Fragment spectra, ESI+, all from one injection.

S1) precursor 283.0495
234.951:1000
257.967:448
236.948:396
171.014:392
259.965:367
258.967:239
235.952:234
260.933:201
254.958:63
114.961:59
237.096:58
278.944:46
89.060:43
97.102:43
Reads as inorganic or metal-containing ion. Confidence 0.80. Retention 40 s.

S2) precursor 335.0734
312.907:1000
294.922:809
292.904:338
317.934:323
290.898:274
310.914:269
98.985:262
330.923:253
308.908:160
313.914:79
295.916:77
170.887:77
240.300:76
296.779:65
Reads as inorganic or metal-containing ion. Confidence 0.80. Retention 41 s.

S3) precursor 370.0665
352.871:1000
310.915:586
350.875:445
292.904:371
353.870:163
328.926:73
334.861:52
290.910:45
Reads as inorganic or metal-containing ion. Confidence 0.80. Retention 42 s.

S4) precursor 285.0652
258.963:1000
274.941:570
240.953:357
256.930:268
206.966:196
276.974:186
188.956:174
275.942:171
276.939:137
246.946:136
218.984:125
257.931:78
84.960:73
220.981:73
Reads as metal adduct ion. Confidence 0.63. Retention 105 s.

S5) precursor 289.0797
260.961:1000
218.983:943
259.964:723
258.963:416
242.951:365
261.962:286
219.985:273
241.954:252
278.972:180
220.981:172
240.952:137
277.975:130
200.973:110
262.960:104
Reads as calcium adduct ion (CaC9H19N3O3S+). Confidence 0.53. Retention 106 s.

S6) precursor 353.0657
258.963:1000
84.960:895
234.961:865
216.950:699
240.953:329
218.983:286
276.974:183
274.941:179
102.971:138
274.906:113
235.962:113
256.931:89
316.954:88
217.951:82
Reads as inorganic or metal-containing ion. Confidence 0.80. Retention 107 s.

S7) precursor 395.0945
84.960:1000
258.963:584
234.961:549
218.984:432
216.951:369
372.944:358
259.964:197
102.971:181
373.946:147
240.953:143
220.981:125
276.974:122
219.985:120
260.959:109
Reads as metal adduct ion. Confidence 0.56. Retention 108 s.

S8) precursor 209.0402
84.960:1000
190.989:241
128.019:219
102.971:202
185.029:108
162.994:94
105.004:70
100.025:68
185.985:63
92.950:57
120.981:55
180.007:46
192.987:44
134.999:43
Reads as inorganic or metal-containing ion. A better scan would help confirm this. Confidence 0.78. Retention 110 s.

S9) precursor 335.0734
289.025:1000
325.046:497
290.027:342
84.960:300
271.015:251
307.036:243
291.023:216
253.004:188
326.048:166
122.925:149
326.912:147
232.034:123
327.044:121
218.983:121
Ion formula probably C9H20O11P+. A better scan would help confirm this. Some main peaks are unassigned, so the spectrum may be mixed. Retention 113 s.

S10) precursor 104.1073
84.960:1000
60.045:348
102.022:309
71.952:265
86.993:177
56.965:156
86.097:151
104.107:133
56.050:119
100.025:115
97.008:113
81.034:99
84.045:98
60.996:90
The ion is C5H14NO+. A better scan would help confirm this. Some main peaks are unassigned, so the spectrum may be mixed. Retention 116 s.

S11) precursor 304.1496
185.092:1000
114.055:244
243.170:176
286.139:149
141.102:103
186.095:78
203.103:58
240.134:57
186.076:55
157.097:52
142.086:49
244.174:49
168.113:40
Likely Nicotianamine, NC(CCNC(CCN1CCC1C(=O)O)C(=O)O)C(=O)O (C12H21N3O6, [M+H]+). Likely class: Carboxylic acids and derivatives. Confidence 0.74. Retention 135 s.
Peak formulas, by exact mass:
114.055: C5H8NO2+ from *CN1CCC1C(=O)O
141.102: C7H13N2O+
142.086: C7H12NO2+
157.097: C7H13N2O2+
168.113: C8H14N3O+
185.092: C8H13N2O3+
186.076: C8H12NO4+ from *C(CCN1CCC1C(=O)O)C(=O)O
203.103: C8H15N2O4+
240.134: C11H18N3O3+ loss of CH2O2 + H2O
286.139: C12H20N3O5+ loss of H2O
Possible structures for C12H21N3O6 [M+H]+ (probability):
Nicotianamine, NC(CCNC(CCN1CCC1C(=O)O)C(=O)O)C(=O)O (0.74)
other (0.26)

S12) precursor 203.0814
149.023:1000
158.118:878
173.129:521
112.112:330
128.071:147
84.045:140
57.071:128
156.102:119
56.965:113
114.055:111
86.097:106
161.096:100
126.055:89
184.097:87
Ion formula probably C11H11N2O2+. A better scan would help confirm this. Some main peaks are unassigned, so the spectrum may be mixed. Retention 226 s.

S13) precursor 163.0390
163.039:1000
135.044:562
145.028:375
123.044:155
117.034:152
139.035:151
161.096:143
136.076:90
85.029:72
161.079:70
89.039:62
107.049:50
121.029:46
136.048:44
Likely formula C9H6O3 ([M+H]+, ion C9H7O3+). Confidence 0.74. Retention 294 s.
Peak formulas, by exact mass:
89.039: C7H5+ loss of C2H2O3
107.049: C7H7O+ loss of C2O2
117.034: C8H5O+ loss of CH2O2
121.029: C7H5O2+ loss of C2H2O
135.044: C8H7O2+ loss of CO
145.028: C9H5O2+ loss of H2O
163.039: precursor

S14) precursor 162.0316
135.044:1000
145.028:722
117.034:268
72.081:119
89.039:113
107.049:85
Reads as calcium adduct ion (CaC3H10N2O3+). Confidence 0.61. Retention 325 s.

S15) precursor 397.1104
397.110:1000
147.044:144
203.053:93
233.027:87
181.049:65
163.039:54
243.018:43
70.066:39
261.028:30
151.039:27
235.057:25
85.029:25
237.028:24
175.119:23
Reads as calcium adduct ion (CaC16H25N2O5S+). Confidence 0.58. Retention 344 s.

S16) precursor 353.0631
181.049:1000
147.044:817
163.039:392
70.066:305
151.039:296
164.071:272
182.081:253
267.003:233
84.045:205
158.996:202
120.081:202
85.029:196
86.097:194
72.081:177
Reads as calcium adduct ion (CaC10H19NO10+). Confidence 0.53. Retention 348 s.

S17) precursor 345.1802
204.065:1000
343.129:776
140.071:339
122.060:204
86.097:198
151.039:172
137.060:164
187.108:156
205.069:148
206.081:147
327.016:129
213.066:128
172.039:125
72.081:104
Ion formula probably C19H25N2O4+. This spectrum alone may not be enough to confirm it. Confidence 0.70. Retention 446 s.
Peak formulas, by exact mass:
72.081: C4H10N+
86.097: C5H12N+
122.060: C7H8NO+
137.060: C8H9O2+
140.071: C7H10NO2+
151.039: C8H7O3+
172.039: C10H6NO2+
187.108: C8H15N2O3+
204.065: C11H10NO3+
206.081: C11H12NO3+
213.066: C12H9N2O2+

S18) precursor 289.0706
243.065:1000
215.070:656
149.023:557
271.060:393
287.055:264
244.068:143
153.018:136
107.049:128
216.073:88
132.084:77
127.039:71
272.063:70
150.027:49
Likely Dihydrokaempferol, O=C1c2c(O)cc(O)cc2OC(c2ccc(O)cc2)C1O (C15H12O6, [M+H]+). Likely class: Flavonoids. Confidence 0.71. Retention 451 s.
Peak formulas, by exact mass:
107.049: C7H7O+
127.039: C6H7O3+
149.023: C8H5O3+
153.018: C7H5O4+
215.070: C13H11O3+ loss of C2H2O3
243.065: C14H11O4+ loss of CH2O2
271.060: C15H11O5+ loss of H2O
Possible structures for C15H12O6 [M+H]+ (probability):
Dihydrokaempferol, O=C1c2c(O)cc(O)cc2OC(c2ccc(O)cc2)C1O (0.71)
other (0.29)

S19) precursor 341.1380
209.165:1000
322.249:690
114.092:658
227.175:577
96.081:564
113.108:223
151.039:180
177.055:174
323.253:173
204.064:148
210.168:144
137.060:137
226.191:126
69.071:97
Ion formula probably C20H21O5+. A better scan would help confirm this. Some main peaks are unassigned, so the spectrum may be mixed. Retention 490 s.

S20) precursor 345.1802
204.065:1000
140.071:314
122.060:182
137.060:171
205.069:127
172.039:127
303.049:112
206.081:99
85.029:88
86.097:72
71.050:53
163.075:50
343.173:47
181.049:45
Ion formula probably C19H25N2O4+. This spectrum alone may not be enough to confirm it. Confidence 0.70. Retention 517 s.
Peak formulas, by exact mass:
71.050: C4H7O+
85.029: C4H5O2+
86.097: C5H12N+
122.060: C7H8NO+
137.060: C8H9O2+
140.071: C7H10NO2+
163.075: C10H11O2+
172.039: C10H6NO2+
181.049: C9H9O4+
204.065: C11H10NO3+
206.081: C11H12NO3+

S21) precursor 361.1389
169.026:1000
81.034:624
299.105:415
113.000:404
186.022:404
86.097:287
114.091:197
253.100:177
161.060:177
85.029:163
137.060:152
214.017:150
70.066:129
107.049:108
Ion formula probably C18H21N2O6+. This spectrum alone may not be enough to confirm it. Confidence 0.55. Retention 528 s.
Peak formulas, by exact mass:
70.066: C4H8N+
81.034: C5H5O+
85.029: C4H5O2+
86.097: C5H12N+
107.049: C7H7O+
114.091: C6H12NO+
137.060: C8H9O2+
161.060: C10H9O2+

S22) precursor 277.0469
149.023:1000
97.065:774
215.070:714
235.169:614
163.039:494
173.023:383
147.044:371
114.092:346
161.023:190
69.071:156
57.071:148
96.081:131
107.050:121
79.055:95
Ion formula probably C12H14KO5+. Confidence 0.64. Retention 531 s.
Peak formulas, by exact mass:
57.071: C4H9+
69.071: C5H9+
79.055: C6H7+
97.065: C6H9O+
107.050: C7H7O+
147.044: C9H7O2+
149.023: C8H5O3+
161.023: C9H5O3+
163.039: C9H7O3+

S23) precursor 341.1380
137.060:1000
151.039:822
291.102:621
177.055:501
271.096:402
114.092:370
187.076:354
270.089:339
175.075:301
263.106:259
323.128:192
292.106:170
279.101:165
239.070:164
[M+H-H2O]+ of C20H22O6; probably pinoresinol, COc1cc(C2OCC3C(c4ccc(O)c(OC)c4)OCC23)ccc1O or a near isomer. Confidence 0.80. Retention 532 s.
Peak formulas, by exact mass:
137.060: C8H9O2+
151.039: C8H7O3+
175.075: C11H11O2+
177.055: C10H9O3+
187.076: C12H11O2+
239.070: C15H11O3+
263.106: C18H15O2+ loss of C2H6O3
270.089: C16H14O4+•
271.096: C16H15O4+ loss of C4H6O
279.101: C18H15O3+ loss of C2H6O2
291.102: C19H15O3+ loss of CH6O2
323.128: C20H19O4+ loss of H2O
Possible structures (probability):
pinoresinol, COc1cc(C2OCC3C(c4ccc(O)c(OC)c4)OCC23)ccc1O as [M+H-H2O]+ (0.45)
COc1ccc(C2OCC3C(c4ccc(OC)c(O)c4)OCC23)cc1O as [M+H-H2O]+ (0.11)
COc1ccc(C2OCC3C(c4ccc(O)c(OC)c4)OCC23)cc1O as [M+H-H2O]+ (0.09)
C=C1C(=C)C(c2ccc(O)c(OC)c2)OC1c1ccc(O)c(OC)c1 as [M+H]+ (0.03)
other (0.32)

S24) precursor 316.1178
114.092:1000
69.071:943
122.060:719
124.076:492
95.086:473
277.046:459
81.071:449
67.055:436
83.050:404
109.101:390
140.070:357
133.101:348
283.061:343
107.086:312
Ion formula probably C17H18NO5+. Confidence 0.53. Retention 626 s.
Peak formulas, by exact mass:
67.055: C5H7+
69.071: C5H9+
81.071: C6H9+
83.050: C5H7O+
95.086: C7H11+
107.086: C8H11+
109.101: C8H13+
114.092: C6H12NO+
122.060: C7H8NO+
124.076: C7H10NO+
133.101: C10H13+
140.070: C7H10NO2+

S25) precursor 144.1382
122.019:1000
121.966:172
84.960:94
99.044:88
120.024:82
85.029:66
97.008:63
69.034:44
Ion formula probably C8H18NO+. Some main peaks are unassigned, so the spectrum may be mixed. Retention 702 s.

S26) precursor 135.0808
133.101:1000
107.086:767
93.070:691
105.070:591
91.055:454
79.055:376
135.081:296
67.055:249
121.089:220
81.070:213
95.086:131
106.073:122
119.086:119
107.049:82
The ion is C9H11O+. Confidence 1.00. Retention 759 s.
Peak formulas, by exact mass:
67.055: C5H7+ loss of C4H4O
79.055: C6H7+ loss of C3H4O
81.070: C6H9+ loss of C3H2O
91.055: C7H7+ loss of C2H4O
93.070: C7H9+ loss of C2H2O
105.070: C8H9+ loss of CH2O
107.049: C7H7O+ loss of C2H4
107.086: C8H11+ loss of CO
135.081: precursor

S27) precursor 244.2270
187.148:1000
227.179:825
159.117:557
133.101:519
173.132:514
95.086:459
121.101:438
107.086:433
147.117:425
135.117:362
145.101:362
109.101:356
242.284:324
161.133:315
Ion formula probably C14H30NO2+. A better scan would help confirm this. Retention 815 s.

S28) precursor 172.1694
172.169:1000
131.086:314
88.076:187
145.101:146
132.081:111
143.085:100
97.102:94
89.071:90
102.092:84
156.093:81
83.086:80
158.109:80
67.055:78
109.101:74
Likely formula C10H21NO ([M+H]+, ion C10H22NO+). Retention 857 s.

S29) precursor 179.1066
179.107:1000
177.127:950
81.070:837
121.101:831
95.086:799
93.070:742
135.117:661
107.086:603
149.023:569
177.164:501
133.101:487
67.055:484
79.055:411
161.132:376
The ion is C11H15O2+. Confidence 1.00. Retention 880 s.
Peak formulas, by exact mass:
67.055: C5H7+
79.055: C6H7+
81.070: C6H9+ loss of C5H6O2
93.070: C7H9+ loss of C4H6O2
95.086: C7H11+ loss of C4H4O2
107.086: C8H11+ loss of C3H4O2
121.101: C9H13+ loss of C2H2O2
133.101: C10H13+ loss of CH2O2
135.117: C10H15+ loss of CO2
179.107: precursor

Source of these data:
Organism or sample type: Glycine max
Instrument: Q Exactive
Sample metadata: method: positive ion mode, Q Exactive, MS2
Dataset: Glycine max (soybean)-MS2
